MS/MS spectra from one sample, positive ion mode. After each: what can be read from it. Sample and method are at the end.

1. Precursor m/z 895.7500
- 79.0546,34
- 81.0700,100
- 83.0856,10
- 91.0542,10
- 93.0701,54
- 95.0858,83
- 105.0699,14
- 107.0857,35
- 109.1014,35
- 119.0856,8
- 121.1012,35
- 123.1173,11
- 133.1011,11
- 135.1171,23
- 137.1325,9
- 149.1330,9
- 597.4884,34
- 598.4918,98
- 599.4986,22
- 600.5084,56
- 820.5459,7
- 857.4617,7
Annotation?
Low-mass fragments fit 149.1330 C11H17+, 137.1325 C10H17+, 135.1171 C10H15+, 133.1011 C10H13+, 123.1173 C9H15+, 121.1012 C9H13+, 119.0856 C9H11+, 109.1014 C8H13+, 107.0857 C8H11+, 105.0699 C8H9+, 95.0858 C7H11+, 93.0701 C7H9+, 91.0542 C7H7+, 83.0856 C6H11+, 81.0700 C6H9+, 79.0546 C6H7+. No confident formula. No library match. Eluted at 19.9 min.

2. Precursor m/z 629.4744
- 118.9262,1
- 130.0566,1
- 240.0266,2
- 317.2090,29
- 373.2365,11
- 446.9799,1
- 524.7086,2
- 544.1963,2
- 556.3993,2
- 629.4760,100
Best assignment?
Ion formula probably C37H66NaO6+. Eluted at 21.1 min.
Peak formulas, by exact mass: 317.2090 C18H30NaO3+; 373.2365 C21H34NaO4+; 629.4760 C37H66NaO6+ (precursor)

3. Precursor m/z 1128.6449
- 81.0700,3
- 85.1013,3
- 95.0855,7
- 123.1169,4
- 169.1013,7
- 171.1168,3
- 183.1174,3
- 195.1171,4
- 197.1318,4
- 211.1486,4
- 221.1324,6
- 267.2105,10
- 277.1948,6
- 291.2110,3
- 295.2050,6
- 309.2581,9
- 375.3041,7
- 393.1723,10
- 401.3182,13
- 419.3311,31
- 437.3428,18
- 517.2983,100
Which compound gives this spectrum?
Low-mass fragments fit 169.1013 C13H13+, 95.0855 C7H11+. No confident formula. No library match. Eluted at 17.9 min.

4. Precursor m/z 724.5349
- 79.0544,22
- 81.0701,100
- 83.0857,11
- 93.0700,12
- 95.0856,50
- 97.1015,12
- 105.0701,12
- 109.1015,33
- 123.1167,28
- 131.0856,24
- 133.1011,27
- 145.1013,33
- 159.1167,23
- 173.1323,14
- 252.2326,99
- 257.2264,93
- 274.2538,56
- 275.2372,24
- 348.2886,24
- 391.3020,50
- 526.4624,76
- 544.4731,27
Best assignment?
Probably HexCer 35:4;O3, C41H73NO9, as [M+H]+. (p = 0.79). Eluted at 19.9 min.
Peak formulas, by exact mass: 79.0544 C6H7+; 81.0701 C6H9+; 83.0857 C6H11+; 93.0700 C7H9+; 95.0856 C7H11+; 97.1015 C7H13+; 105.0701 C8H9+; 109.1015 C8H13+; 123.1167 C9H15+; 131.0856 C10H11+; 133.1011 C10H13+; 145.1013 C11H13+; 159.1167 C12H15+; 173.1323 C13H17+; 252.2326 C16H30NO+; 257.2264 C19H29+; 274.2538 C19H32N+; 275.2372 C19H31O+; 348.2886 C22H38NO2+; 526.4624 C35H60NO2+ (loss of C6H14O7); 544.4731 C35H62NO3+ (loss of C6H12O6)

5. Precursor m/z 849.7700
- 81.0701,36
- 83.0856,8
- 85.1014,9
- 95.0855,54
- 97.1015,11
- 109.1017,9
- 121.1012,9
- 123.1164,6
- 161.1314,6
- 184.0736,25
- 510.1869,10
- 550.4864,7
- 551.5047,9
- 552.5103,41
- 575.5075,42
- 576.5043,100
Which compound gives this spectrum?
Ion formula probably C53H102NO6+. What was isolated is the M+1 isotope of that ion. (p = 0.62). Eluted at 18.5 min.

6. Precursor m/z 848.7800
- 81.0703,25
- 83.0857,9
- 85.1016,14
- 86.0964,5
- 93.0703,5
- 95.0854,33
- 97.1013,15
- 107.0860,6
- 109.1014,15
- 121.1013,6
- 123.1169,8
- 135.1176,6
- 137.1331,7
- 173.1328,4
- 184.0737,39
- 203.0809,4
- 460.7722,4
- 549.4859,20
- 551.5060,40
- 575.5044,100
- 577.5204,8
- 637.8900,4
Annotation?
Low-mass fragments fit 137.1331 C10H17+, 135.1176 C10H15+, 123.1169 C9H15+, 121.1013 C9H13+, 109.1014 C8H13+, 107.0860 C8H11+, 97.1013 C7H13+, 95.0854 C7H11+, 93.0703 C7H9+, 86.0964 C5H12N+, 85.1016 C6H13+, 83.0857 C6H11+, 81.0703 C6H9+. No confident formula. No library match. Eluted at 17.6 min.

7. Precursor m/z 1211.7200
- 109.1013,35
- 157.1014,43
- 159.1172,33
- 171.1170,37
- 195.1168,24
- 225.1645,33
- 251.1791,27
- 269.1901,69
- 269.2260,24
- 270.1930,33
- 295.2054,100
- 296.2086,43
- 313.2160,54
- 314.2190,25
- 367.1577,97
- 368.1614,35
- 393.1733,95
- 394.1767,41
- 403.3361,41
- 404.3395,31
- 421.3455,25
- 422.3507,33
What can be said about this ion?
Low-mass fragments fit 171.1170 C13H15+, 159.1172 C12H15+, 157.1014 C12H13+, 109.1013 C8H13+. No confident formula. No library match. Eluted at 18.9 min.

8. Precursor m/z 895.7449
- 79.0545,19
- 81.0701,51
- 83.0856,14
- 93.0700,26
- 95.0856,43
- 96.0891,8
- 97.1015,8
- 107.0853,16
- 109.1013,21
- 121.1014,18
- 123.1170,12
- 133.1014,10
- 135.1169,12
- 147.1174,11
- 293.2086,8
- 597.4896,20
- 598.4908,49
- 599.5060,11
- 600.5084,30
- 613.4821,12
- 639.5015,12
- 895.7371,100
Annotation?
Low-mass fragments fit 147.1174 C11H15+, 135.1169 C10H15+, 133.1014 C10H13+, 123.1170 C9H15+, 121.1014 C9H13+, 109.1013 C8H13+, 107.0853 C8H11+, 97.1015 C7H13+, 95.0856 C7H11+, 93.0700 C7H9+, 83.0856 C6H11+, 81.0701 C6H9+, 79.0545 C6H7+. No confident formula. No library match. Eluted at 21.2 min.

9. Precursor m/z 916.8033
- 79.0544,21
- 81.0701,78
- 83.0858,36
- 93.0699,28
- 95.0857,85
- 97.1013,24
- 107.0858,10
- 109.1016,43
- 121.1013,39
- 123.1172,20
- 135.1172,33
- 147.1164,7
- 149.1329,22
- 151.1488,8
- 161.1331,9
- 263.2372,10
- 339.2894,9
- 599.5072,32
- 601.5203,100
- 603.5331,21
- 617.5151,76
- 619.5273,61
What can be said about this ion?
Ion formula probably C57H106NO7+. Eluted at 20.4 min.
Peak formulas, by exact mass: 79.0544 C6H7+; 81.0701 C6H9+; 83.0858 C6H11+; 93.0699 C7H9+; 95.0857 C7H11+; 97.1013 C7H13+; 107.0858 C8H11+; 109.1016 C8H13+; 121.1013 C9H13+; 123.1172 C9H15+; 135.1172 C10H15+; 147.1164 C11H15+; 149.1329 C11H17+; 151.1488 C11H19+; 161.1331 C12H17+; 263.2372 C18H31O+; 339.2894 C21H39O3+; 601.5203 C39H69O4+; 603.5331 C39H71O4+; 617.5151 C39H69O5+; 619.5273 C39H71O5+

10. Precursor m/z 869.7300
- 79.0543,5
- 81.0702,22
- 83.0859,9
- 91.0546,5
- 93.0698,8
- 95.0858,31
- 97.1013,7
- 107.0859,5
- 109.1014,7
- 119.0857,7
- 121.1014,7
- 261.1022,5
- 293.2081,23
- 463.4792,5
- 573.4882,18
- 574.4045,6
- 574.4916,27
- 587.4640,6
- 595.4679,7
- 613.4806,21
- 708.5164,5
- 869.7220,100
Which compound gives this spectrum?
Low-mass fragments fit 121.1014 C9H13+, 119.0857 C9H11+, 109.1014 C8H13+, 107.0859 C8H11+, 97.1013 C7H13+, 95.0858 C7H11+, 93.0698 C7H9+, 91.0546 C7H7+, 83.0859 C6H11+, 81.0702 C6H9+, 79.0543 C6H7+. Often a marker: 91.0546 (benzyl or tropylium); isomers are possible. No confident formula. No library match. Eluted at 21.9 min.

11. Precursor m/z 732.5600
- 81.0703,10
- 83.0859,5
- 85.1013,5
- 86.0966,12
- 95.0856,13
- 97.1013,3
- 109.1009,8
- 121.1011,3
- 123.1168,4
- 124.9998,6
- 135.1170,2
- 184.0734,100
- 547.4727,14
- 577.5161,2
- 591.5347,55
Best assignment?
Low-mass fragments fit 109.1009 C8H13+, 95.0856 C7H11+, 86.0966 C5H12N+, 85.1013 C6H13+, 83.0859 C6H11+, 81.0703 C6H9+. No confident formula. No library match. Eluted at 19.8 min.

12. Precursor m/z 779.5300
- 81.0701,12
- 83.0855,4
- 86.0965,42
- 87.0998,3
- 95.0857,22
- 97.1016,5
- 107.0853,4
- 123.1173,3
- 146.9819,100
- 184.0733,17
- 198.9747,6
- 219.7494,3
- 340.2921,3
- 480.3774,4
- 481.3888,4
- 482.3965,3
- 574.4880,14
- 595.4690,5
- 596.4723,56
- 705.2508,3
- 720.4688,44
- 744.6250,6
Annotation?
Low-mass fragments fit 95.0857 C7H11+, 86.0965 C5H12N+, 81.0701 C6H9+. No confident formula. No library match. Eluted at 19.9 min.

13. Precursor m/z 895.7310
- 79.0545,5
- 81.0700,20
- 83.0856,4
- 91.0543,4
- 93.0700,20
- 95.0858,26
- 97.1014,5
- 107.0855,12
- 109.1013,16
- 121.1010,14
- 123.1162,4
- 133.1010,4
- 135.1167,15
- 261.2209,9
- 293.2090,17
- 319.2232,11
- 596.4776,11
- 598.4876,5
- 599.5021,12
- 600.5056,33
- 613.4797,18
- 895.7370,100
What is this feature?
Ion formula probably C55H100NaO7+. (p = 0.69). Eluted at 21.9 min.
Peak formulas, by exact mass: 79.0545 C6H7+; 81.0700 C6H9+; 83.0856 C6H11+; 91.0543 C7H7+; 93.0700 C7H9+; 95.0858 C7H11+; 97.1014 C7H13+; 107.0855 C8H11+; 109.1013 C8H13+; 121.1010 C9H13+; 123.1162 C9H15+; 133.1010 C10H13+; 135.1167 C10H15+; 261.2209 C18H29O+; 293.2090 C16H30NaO3+; 319.2232 C18H32NaO3+; 596.4776 C37H65NaO4+•; 613.4797 C37H66NaO5+; 895.7370 C55H100NaO7+ (precursor)

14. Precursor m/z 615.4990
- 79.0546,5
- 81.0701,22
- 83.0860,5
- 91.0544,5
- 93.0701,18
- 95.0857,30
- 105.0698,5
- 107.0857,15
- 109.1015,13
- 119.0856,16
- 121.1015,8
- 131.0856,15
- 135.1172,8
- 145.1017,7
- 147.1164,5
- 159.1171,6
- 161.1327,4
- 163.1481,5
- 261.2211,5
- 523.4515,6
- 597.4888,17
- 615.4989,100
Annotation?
Ion formula probably C39H67O5+. Eluted at 20.7 min.
Peak formulas, by exact mass: 79.0546 C6H7+; 81.0701 C6H9+; 83.0860 C6H11+; 91.0544 C7H7+; 93.0701 C7H9+; 95.0857 C7H11+; 105.0698 C8H9+; 107.0857 C8H11+; 109.1015 C8H13+; 119.0856 C9H11+; 121.1015 C9H13+; 131.0856 C10H11+; 135.1172 C10H15+; 145.1017 C11H13+; 147.1164 C11H15+; 159.1171 C12H15+; 161.1327 C12H17+; 163.1481 C12H19+; 261.2211 C18H29O+; 523.4515 C36H59O2+ (loss of C3H8O3); 597.4888 C39H65O4+ (loss of H2O); 615.4989 C39H67O5+ (precursor)

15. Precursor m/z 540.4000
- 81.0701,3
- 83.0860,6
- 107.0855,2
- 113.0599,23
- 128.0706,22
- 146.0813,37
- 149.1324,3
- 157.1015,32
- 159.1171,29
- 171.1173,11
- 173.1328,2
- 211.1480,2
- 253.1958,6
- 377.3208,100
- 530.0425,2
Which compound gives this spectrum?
Low-mass fragments fit 171.1173 C13H15+, 159.1171 C12H15+, 157.1015 C12H13+, 146.0813 C6H12NO3+, 128.0706 C6H10NO2+, 113.0599 C6H9O2+, 83.0860 C6H11+. Candidate ion formulas, none certain: C29H54N3O6+, score 0.11. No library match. Eluted at 20.3 min.

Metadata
Species: Fusarium culmorum
Instrument: Q-Exactive
Preparation in this study: Extracts from PDA agar plates; untargeted LC-MS/MS on a Q-Exactive.
Run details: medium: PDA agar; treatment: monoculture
Data set: Fusarium - Serratia Interaction
